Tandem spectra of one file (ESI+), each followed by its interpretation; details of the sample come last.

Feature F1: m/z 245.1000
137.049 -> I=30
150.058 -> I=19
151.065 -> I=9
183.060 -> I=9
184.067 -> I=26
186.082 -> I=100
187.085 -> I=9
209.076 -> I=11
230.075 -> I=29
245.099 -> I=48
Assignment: No confident formula. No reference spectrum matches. RT 18 s.

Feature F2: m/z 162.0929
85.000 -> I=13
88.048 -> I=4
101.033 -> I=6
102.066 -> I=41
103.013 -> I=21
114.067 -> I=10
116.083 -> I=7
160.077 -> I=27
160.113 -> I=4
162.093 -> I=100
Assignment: No confident formula. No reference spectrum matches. RT 14 s.

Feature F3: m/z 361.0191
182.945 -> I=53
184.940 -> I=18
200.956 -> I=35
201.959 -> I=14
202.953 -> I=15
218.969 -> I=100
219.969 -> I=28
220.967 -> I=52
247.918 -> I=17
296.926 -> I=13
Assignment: Reads as inorganic or metal-containing ion. (p = 0.80). RT 12 s.

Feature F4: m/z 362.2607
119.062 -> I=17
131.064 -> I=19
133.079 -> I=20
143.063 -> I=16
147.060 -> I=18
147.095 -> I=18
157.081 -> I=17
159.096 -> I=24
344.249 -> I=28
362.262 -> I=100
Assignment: Losses from the precursor: H2O to 344.249. No confident formula. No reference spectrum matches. RT 35 s.

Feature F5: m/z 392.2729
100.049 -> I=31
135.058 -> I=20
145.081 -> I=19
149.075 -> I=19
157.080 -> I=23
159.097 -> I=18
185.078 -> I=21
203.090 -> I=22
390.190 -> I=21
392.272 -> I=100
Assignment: No confident formula. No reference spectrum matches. RT 22 s.

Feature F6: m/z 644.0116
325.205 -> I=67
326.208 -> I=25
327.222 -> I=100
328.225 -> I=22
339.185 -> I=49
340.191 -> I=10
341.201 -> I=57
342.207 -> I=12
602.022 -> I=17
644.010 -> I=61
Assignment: Reads as inorganic or metal-containing ion. A better scan would help confirm this. (p = 0.76). RT 4 s.

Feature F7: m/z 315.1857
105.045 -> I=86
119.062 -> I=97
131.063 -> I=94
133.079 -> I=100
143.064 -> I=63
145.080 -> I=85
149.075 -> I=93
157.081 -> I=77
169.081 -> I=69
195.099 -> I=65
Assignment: Small ions: 105.045 C6H5N2+. No confident formula. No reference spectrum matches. RT 38 s.

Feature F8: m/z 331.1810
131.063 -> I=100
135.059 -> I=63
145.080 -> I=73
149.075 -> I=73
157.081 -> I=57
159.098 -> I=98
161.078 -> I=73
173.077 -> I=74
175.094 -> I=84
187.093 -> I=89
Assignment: No confident formula. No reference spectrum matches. RT 26 s.

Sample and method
Species: Sarcophyton glaucum
MS platform: maXis
Preparation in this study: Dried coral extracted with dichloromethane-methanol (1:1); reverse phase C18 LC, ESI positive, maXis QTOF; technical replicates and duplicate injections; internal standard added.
Method: C18 reverse phase, ESI positive, maXis
Material: soft coral crude extract
Latitude and longitude as deposited: 7.18 N, 134.36 E
Strain: S. glaucum clade F
Setting: Wonder Channel
Extract: dichloromethane-methanol (1:1)
Study: Sarcophyton coral samples from Palau
